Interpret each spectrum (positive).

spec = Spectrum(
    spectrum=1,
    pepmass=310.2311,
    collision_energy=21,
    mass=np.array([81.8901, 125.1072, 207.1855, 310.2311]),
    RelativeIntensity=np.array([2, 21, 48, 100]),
    annotation=["", "C7H13N2+", "C13H23N2+", "C17H32N3S+ (precursor)"]
)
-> Best ion formula, uncertain: C17H32N3S+. RT = 11.8 min.
Ranked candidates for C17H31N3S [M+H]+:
N,N'-dicyclohexylthiomorpholine-4-carboximidamide, C1CCC(N=C(NC2CCCCC2)N2CCSCC2)CC1: 0.26
not listed: 0.74

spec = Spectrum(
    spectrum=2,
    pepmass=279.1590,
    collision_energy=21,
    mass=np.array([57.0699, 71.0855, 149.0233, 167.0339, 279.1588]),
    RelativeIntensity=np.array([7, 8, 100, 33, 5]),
    annotation=["C4H9+", "C5H11+", "C8H5O3+", "C8H7O4+", "C16H23O4+ (precursor)"]
)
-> Tentatively MEHP, CCCCC(CC)COC(=O)c1ccccc1C(=O)O (C16H22O4, [M+H]+). Likely class: Benzene and substituted derivatives. RT = 11.8 min.
Ranked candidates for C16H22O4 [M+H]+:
MEHP, CCCCC(CC)COC(=O)c1ccccc1C(=O)O: 0.67
Octyl hydrogen phthalate, CCCCCCCCOC(=O)c1ccccc1C(=O)O: 0.04
not listed: 0.29

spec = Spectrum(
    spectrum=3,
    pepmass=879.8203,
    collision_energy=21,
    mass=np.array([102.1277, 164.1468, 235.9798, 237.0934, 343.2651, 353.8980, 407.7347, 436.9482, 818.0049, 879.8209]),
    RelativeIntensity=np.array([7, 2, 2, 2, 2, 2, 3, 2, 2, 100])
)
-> Best ion formula, uncertain: C55H108NO6+. The selected precursor is its M+1 isotope peak. RT = 11.8 min

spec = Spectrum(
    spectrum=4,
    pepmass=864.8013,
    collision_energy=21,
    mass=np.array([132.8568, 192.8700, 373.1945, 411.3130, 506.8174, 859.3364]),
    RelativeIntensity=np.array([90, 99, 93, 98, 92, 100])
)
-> Best ion formula, uncertain: C54H106NO6+. This scan alone may not settle the call. Much of the strong signal is not assigned to this ion. RT = 11.8 min

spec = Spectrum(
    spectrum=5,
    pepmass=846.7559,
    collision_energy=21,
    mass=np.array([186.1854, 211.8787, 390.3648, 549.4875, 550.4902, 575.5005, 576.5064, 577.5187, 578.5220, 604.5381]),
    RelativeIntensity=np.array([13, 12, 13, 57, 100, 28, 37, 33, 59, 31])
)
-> Ion formula C53H100NO6+; adduct and structure open. RT = 11.8 min

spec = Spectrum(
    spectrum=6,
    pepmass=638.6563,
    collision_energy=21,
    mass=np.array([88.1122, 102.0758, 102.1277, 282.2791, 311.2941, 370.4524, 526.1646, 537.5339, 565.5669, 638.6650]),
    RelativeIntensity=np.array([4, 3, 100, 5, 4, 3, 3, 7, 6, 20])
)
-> Candidate ion formulas, none certain: C40H84N3O2+ 0.39. RT = 11.8 min

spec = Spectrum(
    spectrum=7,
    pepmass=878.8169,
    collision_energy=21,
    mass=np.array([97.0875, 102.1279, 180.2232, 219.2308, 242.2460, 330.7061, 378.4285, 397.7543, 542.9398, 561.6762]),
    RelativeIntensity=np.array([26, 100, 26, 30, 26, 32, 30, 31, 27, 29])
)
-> Best ion formula, uncertain: C55H108NO6+. Much of the strong signal is not assigned to this ion. RT = 11.8 min

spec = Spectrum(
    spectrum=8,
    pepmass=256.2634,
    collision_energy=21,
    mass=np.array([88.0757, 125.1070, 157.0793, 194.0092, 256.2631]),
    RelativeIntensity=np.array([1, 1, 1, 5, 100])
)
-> Ion formula C16H34NO+; adduct and structure open. Possibly formed in the source. RT = 11.8 min

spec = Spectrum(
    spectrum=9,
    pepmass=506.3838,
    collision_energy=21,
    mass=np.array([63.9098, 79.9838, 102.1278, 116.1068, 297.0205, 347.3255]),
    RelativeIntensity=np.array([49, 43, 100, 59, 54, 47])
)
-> Best ion formula, uncertain: C30H52NO5+. Much of the strong signal is not assigned to this ion. RT = 11.8 min

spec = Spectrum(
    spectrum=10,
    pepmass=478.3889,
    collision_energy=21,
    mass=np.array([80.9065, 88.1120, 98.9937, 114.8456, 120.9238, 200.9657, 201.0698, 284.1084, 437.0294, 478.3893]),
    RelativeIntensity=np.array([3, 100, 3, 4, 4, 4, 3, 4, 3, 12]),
    annotation=["", "C5H14N+", "", "", "", "", "", "", "", "C29H52NO4+ (precursor)"]
)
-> Best ion formula, uncertain: C29H52NO4+. Likely class: Steroids and steroid derivatives. RT = 11.8 min

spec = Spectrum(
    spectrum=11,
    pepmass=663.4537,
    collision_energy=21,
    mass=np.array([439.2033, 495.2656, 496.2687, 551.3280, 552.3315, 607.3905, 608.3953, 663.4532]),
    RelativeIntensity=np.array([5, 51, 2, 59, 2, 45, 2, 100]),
    annotation=["C26H32O4P+", "C30H40O4P+", "", "C34H48O4P+", "", "C38H56O4P+", "", "C42H64O4P+ (precursor)"]
)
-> [M+H]+ of C42H63O4P, probably Tris(2,4-di-tert-butylphenyl)phosphate, CC(C)(C)c1ccc(OP(=O)(Oc2ccc(C(C)(C)C)cc2C(C)(C)C)Oc2ccc(C(C)(C)C)cc2C(C)(C)C)c(C(C)(C)C)c1. Likely class: Organic phosphoric acids and derivatives. RT = 11.8 min.
Ranked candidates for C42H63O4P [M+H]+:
Tris(2,4-di-tert-butylphenyl)phosphate, CC(C)(C)c1ccc(OP(=O)(Oc2ccc(C(C)(C)C)cc2C(C)(C)C)Oc2ccc(C(C)(C)C)cc2C(C)(C)C)c(C(C)(C)C)c1: 0.81
not listed: 0.19

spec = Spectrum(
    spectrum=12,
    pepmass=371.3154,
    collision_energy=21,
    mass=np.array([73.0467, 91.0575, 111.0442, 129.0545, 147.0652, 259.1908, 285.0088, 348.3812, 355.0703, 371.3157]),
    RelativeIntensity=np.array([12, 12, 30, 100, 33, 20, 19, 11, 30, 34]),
    annotation=["", "", "C6H7O2+", "C6H9O3+", "C6H11O4+", "C14H27O4+", "", "", "", "C22H43O4+ (precursor)"]
)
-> [M+H]+ of C22H42O4, probably Di(2-ethylhexyl) adipate, CCCCC(CC)COC(=O)CCCCC(=O)OCC(CC)CCCC. Likely class: Fatty Acyls. RT = 11.9 min.
Ranked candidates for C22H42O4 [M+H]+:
Di(2-ethylhexyl) adipate, CCCCC(CC)COC(=O)CCCCC(=O)OCC(CC)CCCC: 0.71
Dioctyl adipate, CCCCCCCCOC(=O)CCCCC(=O)OCCCCCCCC: 0.07
not listed: 0.22

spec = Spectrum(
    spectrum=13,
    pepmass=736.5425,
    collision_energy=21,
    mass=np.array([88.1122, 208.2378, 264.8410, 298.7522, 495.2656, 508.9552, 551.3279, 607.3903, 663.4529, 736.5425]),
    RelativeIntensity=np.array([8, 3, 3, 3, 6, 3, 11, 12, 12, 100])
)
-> Candidate ion formulas, none certain: C46H75NO4P+ 0.38. RT = 11.9 min

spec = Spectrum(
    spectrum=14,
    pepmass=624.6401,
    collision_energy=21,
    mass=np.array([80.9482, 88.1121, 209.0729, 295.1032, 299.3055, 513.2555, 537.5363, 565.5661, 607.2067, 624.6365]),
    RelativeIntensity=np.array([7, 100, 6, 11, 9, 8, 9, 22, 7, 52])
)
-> Losses from the precursor: C3H9N to 565.5661. Candidate ion formulas, none certain: C39H82N3O2+ 0.12. RT = 11.9 min

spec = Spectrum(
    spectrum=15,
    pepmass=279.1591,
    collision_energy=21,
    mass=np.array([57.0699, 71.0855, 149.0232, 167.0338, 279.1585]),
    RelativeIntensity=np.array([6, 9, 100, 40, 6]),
    annotation=["C4H9+", "C5H11+", "C8H5O3+", "C8H7O4+", "C16H23O4+ (precursor)"]
)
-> Tentatively MEHP, CCCCC(CC)COC(=O)c1ccccc1C(=O)O (C16H22O4, [M+H]+). Likely class: Benzene and substituted derivatives. RT = 11.9 min.
Ranked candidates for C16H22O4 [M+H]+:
MEHP, CCCCC(CC)COC(=O)c1ccccc1C(=O)O: 0.67
Octyl hydrogen phthalate, CCCCCCCCOC(=O)c1ccccc1C(=O)O: 0.04
not listed: 0.29

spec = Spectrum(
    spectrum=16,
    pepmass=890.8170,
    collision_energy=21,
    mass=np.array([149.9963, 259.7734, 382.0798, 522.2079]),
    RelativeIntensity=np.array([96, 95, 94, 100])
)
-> Best ion formula, uncertain: C56H108NO6+. Much of the strong signal is not assigned to this ion. RT = 11.9 min

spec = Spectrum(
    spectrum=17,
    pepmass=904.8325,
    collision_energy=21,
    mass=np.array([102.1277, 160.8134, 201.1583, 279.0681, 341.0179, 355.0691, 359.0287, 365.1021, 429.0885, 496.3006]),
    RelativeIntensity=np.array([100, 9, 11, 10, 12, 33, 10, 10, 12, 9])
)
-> Best ion formula, uncertain: C57H110NO6+. RT = 11.9 min

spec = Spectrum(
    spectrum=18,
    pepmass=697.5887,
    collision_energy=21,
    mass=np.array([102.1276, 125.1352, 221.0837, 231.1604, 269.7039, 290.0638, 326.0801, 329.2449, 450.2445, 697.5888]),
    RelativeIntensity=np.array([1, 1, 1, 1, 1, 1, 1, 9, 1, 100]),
    annotation=["", "", "", "", "", "", "", "C20H34NaO2+", "", "C47H78NaO2+ (precursor)"]
)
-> Likely the lipid CE 20:3 (C47H78O2, [M+Na]+). This ion alone may not settle the call. RT = 11.9 min

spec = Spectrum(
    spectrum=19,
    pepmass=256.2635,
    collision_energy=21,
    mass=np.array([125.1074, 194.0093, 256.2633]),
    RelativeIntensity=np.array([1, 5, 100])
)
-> Ion formula C16H34NO+; adduct and structure open. Possibly formed in the source. RT = 12.0 min

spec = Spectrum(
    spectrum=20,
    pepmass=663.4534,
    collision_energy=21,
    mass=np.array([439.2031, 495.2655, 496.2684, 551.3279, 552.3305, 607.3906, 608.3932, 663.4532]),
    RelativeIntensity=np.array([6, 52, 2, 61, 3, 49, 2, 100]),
    annotation=["C26H32O4P+", "C30H40O4P+", "", "C34H48O4P+", "", "C38H56O4P+", "", "C42H64O4P+ (precursor)"]
)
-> [M+H]+ of C42H63O4P, probably Tris(2,4-di-tert-butylphenyl)phosphate, CC(C)(C)c1ccc(OP(=O)(Oc2ccc(C(C)(C)C)cc2C(C)(C)C)Oc2ccc(C(C)(C)C)cc2C(C)(C)C)c(C(C)(C)C)c1. Likely class: Organic phosphoric acids and derivatives. RT = 12.0 min.
Ranked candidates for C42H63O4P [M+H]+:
Tris(2,4-di-tert-butylphenyl)phosphate, CC(C)(C)c1ccc(OP(=O)(Oc2ccc(C(C)(C)C)cc2C(C)(C)C)Oc2ccc(C(C)(C)C)cc2C(C)(C)C)c(C(C)(C)C)c1: 0.81
not listed: 0.19

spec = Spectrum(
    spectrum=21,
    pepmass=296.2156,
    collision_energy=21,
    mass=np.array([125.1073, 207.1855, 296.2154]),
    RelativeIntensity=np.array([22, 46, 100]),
    annotation=["C7H13N2+", "C13H23N2+", "C16H30N3S+ (precursor)"]
)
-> Best ion formula, uncertain: C16H30N3S+. RT = 12.0 min

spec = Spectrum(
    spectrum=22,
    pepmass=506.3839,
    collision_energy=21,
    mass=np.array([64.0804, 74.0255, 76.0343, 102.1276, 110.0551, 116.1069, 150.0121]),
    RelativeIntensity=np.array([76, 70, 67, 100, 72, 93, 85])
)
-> Best ion formula, uncertain: C30H52NO5+. This scan alone may not settle the call. Much of the strong signal is not assigned to this ion. RT = 12.0 min

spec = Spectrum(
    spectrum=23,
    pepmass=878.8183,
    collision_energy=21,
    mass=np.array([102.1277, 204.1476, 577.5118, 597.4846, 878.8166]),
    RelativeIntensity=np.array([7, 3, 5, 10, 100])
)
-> Best ion formula, uncertain: C55H108NO6+. This scan alone may not settle the call. RT = 12.0 min

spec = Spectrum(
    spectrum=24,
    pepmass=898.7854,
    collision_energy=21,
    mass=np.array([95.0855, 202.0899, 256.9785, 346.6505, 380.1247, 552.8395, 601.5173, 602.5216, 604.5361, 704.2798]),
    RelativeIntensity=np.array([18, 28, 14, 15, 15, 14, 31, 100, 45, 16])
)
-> Best ion formula, uncertain: C57H104NO6+. RT = 12.0 min

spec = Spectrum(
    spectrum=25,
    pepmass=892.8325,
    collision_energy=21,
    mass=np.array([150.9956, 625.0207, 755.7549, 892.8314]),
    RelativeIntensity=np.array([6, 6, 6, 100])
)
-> Best ion formula, uncertain: C56H110NO6+. This scan alone may not settle the call. RT = 12.0 min

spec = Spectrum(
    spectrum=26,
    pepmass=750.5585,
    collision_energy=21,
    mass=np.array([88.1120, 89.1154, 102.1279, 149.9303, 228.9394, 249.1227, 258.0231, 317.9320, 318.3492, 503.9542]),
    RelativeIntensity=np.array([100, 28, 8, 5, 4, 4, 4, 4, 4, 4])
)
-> No confident match or formula. RT = 12.0 min

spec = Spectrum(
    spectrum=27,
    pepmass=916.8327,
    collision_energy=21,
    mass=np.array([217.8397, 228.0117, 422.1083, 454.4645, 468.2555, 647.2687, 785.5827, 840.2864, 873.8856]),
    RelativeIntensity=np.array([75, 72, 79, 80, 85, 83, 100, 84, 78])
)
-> Best ion formula, uncertain: C58H110NO6+. Much of the strong signal is not assigned to this ion. RT = 12.0 min

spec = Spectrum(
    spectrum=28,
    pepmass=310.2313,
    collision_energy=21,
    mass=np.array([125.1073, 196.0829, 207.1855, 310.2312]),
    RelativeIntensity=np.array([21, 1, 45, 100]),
    annotation=["C7H13N2+", "", "C13H23N2+", "C17H32N3S+ (precursor)"]
)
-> Tentatively N,N'-dicyclohexylthiomorpholine-4-carboximidamide, C1CCC(N=C(NC2CCCCC2)N2CCSCC2)CC1 (C17H31N3S, [M+H]+). This scan alone may not settle the call. RT = 12.0 min.
Ranked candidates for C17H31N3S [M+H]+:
N,N'-dicyclohexylthiomorpholine-4-carboximidamide, C1CCC(N=C(NC2CCCCC2)N2CCSCC2)CC1: 0.52
not listed: 0.48

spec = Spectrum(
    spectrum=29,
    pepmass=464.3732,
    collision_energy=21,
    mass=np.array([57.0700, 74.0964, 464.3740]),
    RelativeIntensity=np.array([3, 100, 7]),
    annotation=["", "C4H12N+", "C28H50NO4+ (precursor)"]
)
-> Best ion formula, uncertain: C28H50NO4+. RT = 12.0 min

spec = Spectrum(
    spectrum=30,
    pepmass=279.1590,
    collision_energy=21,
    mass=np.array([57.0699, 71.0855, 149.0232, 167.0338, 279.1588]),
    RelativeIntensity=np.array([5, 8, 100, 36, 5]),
    annotation=["C4H9+", "C5H11+", "C8H5O3+", "C8H7O4+", "C16H23O4+ (precursor)"]
)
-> Tentatively MEHP, CCCCC(CC)COC(=O)c1ccccc1C(=O)O (C16H22O4, [M+H]+). Likely class: Benzene and substituted derivatives. RT = 12.1 min.
Ranked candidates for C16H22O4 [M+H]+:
MEHP, CCCCC(CC)COC(=O)c1ccccc1C(=O)O: 0.67
Octyl hydrogen phthalate, CCCCCCCCOC(=O)c1ccccc1C(=O)O: 0.04
not listed: 0.29

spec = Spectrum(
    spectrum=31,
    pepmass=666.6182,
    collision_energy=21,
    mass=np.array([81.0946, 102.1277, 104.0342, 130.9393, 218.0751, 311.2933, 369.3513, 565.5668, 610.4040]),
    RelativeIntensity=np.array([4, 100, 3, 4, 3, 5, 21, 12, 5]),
    annotation=["", "", "", "", "", "", "C27H45+", "", ""]
)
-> Best ion formula, uncertain: C45H80NO2+. RT = 12.1 min

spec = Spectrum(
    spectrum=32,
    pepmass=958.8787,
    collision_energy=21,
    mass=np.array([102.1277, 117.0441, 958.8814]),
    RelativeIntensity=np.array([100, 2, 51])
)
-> Best ion formula, uncertain: C61H116NO6+. This scan alone may not settle the call. RT = 12.1 min

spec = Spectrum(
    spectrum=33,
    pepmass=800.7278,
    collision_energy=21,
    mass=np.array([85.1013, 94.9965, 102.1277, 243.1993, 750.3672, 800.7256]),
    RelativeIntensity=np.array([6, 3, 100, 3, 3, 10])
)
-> Not annotated. RT = 12.1 min

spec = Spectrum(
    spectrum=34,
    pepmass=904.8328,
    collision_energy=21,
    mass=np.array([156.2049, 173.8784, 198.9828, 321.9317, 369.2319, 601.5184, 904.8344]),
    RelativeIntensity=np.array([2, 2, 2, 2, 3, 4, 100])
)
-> Best ion formula, uncertain: C57H110NO6+. This scan alone may not settle the call. RT = 12.1 min

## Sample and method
Organism or sample type: Homo sapiens; human cytomegalovirus
Acquired on: Thermo Orbitrap Exploris 240
Study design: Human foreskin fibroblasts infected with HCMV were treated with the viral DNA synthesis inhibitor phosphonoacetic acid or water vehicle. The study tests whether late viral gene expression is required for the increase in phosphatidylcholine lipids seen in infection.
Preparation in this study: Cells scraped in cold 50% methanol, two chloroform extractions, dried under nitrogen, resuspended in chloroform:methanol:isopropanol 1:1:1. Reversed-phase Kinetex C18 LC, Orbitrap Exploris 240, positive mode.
This injection: treatment: HCMV infection with vehicle (water); time: 72 hours post infection; method: positive mode, reversed phase C18; strain: primary human foreskin fibroblasts (HFF); material: cultured primary fibroblast cells
Study: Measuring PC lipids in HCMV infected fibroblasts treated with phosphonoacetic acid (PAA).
